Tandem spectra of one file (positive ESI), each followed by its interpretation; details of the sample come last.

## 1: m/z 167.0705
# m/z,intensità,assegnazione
79.054,19,C6H7+ loss of C3H4O3
81.070,25,C6H9+ loss of C3H2O3
93.070,19,C7H9+ loss of C2H2O3
97.102,14,
107.050,17,C7H7O+ loss of C2H4O2
107.086,43,
109.065,67,C7H9O+ loss of C2H2O2
121.065,19,C8H9O+ loss of CH2O2
121.101,23,
125.060,22,C7H9O2+ loss of C2H2O
125.096,51,
149.060,39,C9H9O2+ loss of H2O
149.096,36,
167.071,100,C9H11O3+ (precursor)
Assignment: C9H11O3+; most likely C9H10O3 as [M+H]+. No structure assigned. Estimated probability 0.81. It comes off at 0.9 min.

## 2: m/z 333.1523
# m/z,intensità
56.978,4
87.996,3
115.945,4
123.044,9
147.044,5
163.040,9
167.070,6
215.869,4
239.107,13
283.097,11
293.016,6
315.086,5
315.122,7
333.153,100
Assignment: Ion formula C13H26NaO8+; adduct and structure open. Another ion of the same compound would help confirm this. It comes off at 2.3 min.

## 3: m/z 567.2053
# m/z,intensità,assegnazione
87.041,6,
196.048,6,
205.047,49,C9H10NaO4+
238.844,6,
239.252,5,
267.084,24,C11H16NaO6+
516.716,7,
567.207,100,C25H36NaO13+ (precursor)
Assignment: Tentative composition C25H36NaO13+. Estimated probability 0.75. It comes off at 2.4 min.

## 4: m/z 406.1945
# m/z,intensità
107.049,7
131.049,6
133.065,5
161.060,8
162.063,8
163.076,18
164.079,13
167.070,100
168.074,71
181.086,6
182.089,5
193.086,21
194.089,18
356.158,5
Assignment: Tentative composition C22H29O7+. The selected precursor is its M+1 isotope peak. Estimated probability 0.85. It comes off at 2.9 min.

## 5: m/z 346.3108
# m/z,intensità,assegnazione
58.066,15,C3H8N+
91.054,47,C7H7+
254.248,25,C16H32NO+ loss of C7H8
346.311,100,C23H40NO+ (precursor)
Assignment: Tentatively CC(=O)CCCCCCCCCCCC[N+](C)(C)Cc1ccccc1 or a related isomer (C23H40NO, [M]+). Class: Benzene and substituted derivatives. Estimated probability 0.62. It comes off at 4.5 min.
Structure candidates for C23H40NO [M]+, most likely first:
- CC(=O)CCCCCCCCCCCC[N+](C)(C)Cc1ccccc1 (0.62)
- none of these (0.38)

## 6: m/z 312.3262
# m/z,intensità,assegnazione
57.034,4,C3H5O+
67.055,2,C5H7+
71.050,12,C4H7O+
71.086,9,C5H11+
81.070,4,C6H9+
95.086,4,C7H11+
99.080,8,C6H11O+
109.101,3,C8H13+
127.112,39,C8H15O+
142.939,3,
155.143,26,C10H19O+
186.222,4,C12H28N+
294.244,8,
312.326,100,C20H42NO+ (precursor)
Assignment: Tentative composition C20H42NO+. Estimated probability 0.57. It comes off at 4.8 min.

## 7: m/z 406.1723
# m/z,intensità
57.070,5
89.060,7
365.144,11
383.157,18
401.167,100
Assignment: Small ions: 89.060 C4H9O2+, 57.070 C4H9+. Formula: undetermined. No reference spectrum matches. It comes off at 5.3 min.

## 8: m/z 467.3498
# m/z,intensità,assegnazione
57.070,10,C4H9+
62.009,6,
71.086,10,C5H11+
81.070,6,C6H9+
89.060,29,
90.063,9,
96.980,5,
109.102,7,C8H13+
133.086,13,
134.089,8,
268.053,6,
410.898,7,
431.350,8,
467.352,100,C29H48NaO3+ (precursor)
Assignment: C29H48NaO3+; most likely C29H48O3 as [M+Na]+. No structure assigned. Class: Steroids and steroid derivatives. Another ion of the same compound would help confirm this. Estimated probability 0.90. It comes off at 6.7 min.

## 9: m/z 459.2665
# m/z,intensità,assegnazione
57.070,10,C4H9+
81.070,6,C6H9+
83.086,5,C6H11+
95.086,6,C7H11+
107.086,6,C8H11+
109.102,9,C8H13+
123.117,6,C9H15+
149.133,4,C11H17+
176.936,4,
291.078,49,C15H16O4P+
309.279,6,
347.141,39,C19H24O4P+
403.204,100,C23H32O4P+ loss of C4H8
459.268,9,C27H40O4P+ (precursor)
Assignment: Tentative composition C27H40O4P+. Estimated probability 0.54. It comes off at 6.8 min.

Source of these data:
Sample origin: Homo sapiens
Acquired on: Q Exactive
Run details: material: skin swab; time: day 15; clinical group: Staphylococcus aureus device infection; method: C18 reverse phase, positive ESI, Q Exactive; extract: ethanol-water (1:1); treatment: bacteriophage therapy with antibiotics
Title: Bacteriophage
Keywords: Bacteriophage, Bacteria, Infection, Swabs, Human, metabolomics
